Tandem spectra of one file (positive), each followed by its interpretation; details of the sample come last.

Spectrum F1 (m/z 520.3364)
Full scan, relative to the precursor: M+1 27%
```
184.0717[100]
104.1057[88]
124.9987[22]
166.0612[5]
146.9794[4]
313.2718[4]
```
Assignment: Likely formula C26H50NO7P ([M+H]+, ion C26H51NO7P+). (p = 0.96). Elutes at 2.8 min. CE 39.
Peaks:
  184.0717: C5H15NO4P+
  166.0612: C5H13NO3P+
  124.9987: C2H6O4P+
  104.1057: C5H14NO+

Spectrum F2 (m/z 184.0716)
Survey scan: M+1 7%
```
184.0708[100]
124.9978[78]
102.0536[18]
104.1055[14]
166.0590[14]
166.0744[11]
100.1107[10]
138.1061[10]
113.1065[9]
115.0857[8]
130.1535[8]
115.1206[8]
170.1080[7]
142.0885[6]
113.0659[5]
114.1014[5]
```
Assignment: The ion is C5H15NO4P+. This scan alone may not settle the call. (p = 0.98). Elutes at 3.0 min. CE 12.
Peaks:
  184.0708: C5H15NO4P+ precursor
  124.9978: C2H6O4P+ (loss of C3H9N)
  104.1055: C5H14NO+ (loss of HPO3)

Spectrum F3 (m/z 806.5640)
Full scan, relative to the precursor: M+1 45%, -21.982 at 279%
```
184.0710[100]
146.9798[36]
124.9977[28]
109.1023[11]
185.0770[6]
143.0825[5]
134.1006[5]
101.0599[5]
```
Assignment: Likely formula C46H80NO8P ([M+H]+, ion C46H81NO8P+). This scan alone may not settle the call. (p = 0.88). Elutes at 2.9 min. CE 62.
Peaks:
  184.0710: C5H15NO4P+
  124.9977: C2H6O4P+

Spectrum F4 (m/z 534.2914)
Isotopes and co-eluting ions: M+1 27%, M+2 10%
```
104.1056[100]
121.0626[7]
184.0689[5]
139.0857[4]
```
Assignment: Probably LPC 16:0, C24H50NO7P, as [M+K]+. This scan alone may not settle the call. (p = 0.72). Elutes at 2.9 min. CE 40.
Peaks:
  104.1056: C5H14NO+

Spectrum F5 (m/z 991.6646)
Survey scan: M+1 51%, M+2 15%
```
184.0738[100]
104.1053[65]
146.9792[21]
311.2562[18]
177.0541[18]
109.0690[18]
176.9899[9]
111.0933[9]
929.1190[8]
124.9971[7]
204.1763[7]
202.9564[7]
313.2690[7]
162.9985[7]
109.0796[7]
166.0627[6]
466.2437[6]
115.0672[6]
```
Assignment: Probably LPC 16:0, C24H50NO7P, as [2M+H]+. This ion alone may not settle the call. (p = 0.72). Elutes at 2.9 min. CE 77.
Peaks:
  466.2437: C21H42NO6P2+
  202.9564: C2H4O9P+
  184.0738: C12H10NO+
  177.0541: C2H15N2O3P2+
  166.0627: C12H8N+
  162.9985: CH8O7P+
  146.9792: C3HNO6+•
  124.9971: C4HN2O3+
  104.1053: C5H14NO+

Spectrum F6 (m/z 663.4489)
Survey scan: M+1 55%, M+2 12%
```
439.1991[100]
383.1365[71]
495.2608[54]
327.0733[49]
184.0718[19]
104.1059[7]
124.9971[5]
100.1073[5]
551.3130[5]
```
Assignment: By mass alone: 104.1059 C5H14NO+. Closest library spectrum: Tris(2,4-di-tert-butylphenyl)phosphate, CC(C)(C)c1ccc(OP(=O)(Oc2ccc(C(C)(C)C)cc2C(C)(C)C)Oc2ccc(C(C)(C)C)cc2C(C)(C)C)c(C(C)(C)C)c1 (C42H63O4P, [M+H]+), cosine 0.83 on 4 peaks; too weak to name it. Elutes at 2.9 min. CE 51.

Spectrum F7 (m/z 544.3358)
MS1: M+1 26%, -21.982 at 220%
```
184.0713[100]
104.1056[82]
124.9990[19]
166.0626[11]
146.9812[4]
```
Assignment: Probably LPC 20:4, C28H50NO7P, as [M+H]+. (p = 0.88). Elutes at 2.8 min. CE 41.
Peaks:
  184.0713: C5H15NO4P+
  166.0626: C12H8N+
  124.9990: C2H6O4P+
  104.1056: C5H14NO+

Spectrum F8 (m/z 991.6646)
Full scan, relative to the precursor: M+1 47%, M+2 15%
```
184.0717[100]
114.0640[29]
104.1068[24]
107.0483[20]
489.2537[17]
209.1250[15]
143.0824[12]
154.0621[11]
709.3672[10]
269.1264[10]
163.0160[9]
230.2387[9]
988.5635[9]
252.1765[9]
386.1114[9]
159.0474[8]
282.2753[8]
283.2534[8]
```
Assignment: Probably LPC 16:0, C24H50NO7P, as [2M+H]+. This ion alone may not settle the call. (p = 0.72). Elutes at 2.8 min. CE 77.
Peaks:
  386.1114: C20H21NO5P+
  269.1264: C16H17N2O2+
  184.0717: C5H15NO4P+
  154.0621: C4H13NO3P+
  107.0483: C7H7O+
  104.1068: C5H14NO+

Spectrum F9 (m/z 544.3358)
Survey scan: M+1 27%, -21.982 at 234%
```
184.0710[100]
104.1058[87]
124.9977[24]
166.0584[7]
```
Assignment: Probably LPC 20:4, C28H50NO7P, as [M+H]+. (p = 0.88). Elutes at 3.0 min. CE 41.
Peaks:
  184.0710: C5H15NO4P+
  124.9977: C2H6O4P+
  104.1058: C5H14NO+

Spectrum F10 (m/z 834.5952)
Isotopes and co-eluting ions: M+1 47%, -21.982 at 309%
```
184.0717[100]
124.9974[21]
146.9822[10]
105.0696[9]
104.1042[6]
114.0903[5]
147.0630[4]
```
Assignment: Probably PC 40:6, C48H84NO8P, as [M+H]+. (p = 0.82). Elutes at 2.9 min. CE 64.3.
Peaks:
  184.0717: C5H15NO4P+
  147.0630: C6H11O4+
  146.9822: C4H4O4P+
  114.0903: C6H12NO+
  105.0696: C8H9+

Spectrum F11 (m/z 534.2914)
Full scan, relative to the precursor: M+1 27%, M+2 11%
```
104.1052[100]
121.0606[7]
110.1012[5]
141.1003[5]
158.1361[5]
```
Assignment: Probably LPC 16:0, C24H50NO7P, as [M+K]+. This scan alone may not settle the call. (p = 0.72). Elutes at 2.7 min. CE 40.
Peaks:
  104.1052: C5H14NO+

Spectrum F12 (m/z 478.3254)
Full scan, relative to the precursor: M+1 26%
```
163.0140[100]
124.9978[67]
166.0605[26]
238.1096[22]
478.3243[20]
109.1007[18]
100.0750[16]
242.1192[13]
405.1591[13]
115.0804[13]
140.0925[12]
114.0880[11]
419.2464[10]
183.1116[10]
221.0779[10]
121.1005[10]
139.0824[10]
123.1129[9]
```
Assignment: Ion formula probably C24H49NO6P+. This scan alone may not settle the call. (p = 0.78). Elutes at 2.9 min. CE 35.8.
Peaks:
  478.3243: C24H49NO6P+ precursor
  166.0605: C5H13NO3P+
  163.0140: C5H8O4P+
  124.9978: C2H6O4P+
  121.1005: C9H13+
  109.1007: C8H13+
  100.0750: C5H10NO+

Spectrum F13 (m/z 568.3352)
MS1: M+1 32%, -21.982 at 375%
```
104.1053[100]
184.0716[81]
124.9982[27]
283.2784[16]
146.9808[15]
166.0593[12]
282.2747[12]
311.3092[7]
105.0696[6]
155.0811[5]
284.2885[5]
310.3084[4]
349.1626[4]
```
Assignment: A weak lead: LPC 20:3, C28H52NO7P, [M+Na]+. This ion alone may not settle the call. (p = 0.54). Elutes at 2.9 min. CE 43.
Peaks:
  310.3084: C20H40NO+
  146.9808: C2H5NaO4P+
  105.0696: C8H9+
  104.1053: C5H14NO+

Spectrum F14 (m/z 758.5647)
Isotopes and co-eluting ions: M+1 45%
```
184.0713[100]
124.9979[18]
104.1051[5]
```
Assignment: Likely formula C42H80NO8P ([M+H]+, ion C42H81NO8P+). (p = 0.99). Elutes at 3.0 min. CE 58.
Peaks:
  184.0713: C5H15NO4P+
  124.9979: C2H6O4P+
  104.1051: C5H14NO+

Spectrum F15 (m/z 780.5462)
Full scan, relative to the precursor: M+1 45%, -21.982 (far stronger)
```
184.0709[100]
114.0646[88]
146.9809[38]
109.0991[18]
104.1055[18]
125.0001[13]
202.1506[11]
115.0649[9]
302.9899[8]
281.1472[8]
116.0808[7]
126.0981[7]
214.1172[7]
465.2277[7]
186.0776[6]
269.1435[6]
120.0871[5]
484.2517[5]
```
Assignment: Ion formula probably C44H79NO8P+. This scan alone may not settle the call. Elutes at 2.8 min. CE 60.

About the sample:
Organism or sample type: Homo sapiens
MS platform: Agilent 6550 QTOF
Clinical group: unexplained infertility
Method: HILIC positive mode
Material: follicular fluid
Sample: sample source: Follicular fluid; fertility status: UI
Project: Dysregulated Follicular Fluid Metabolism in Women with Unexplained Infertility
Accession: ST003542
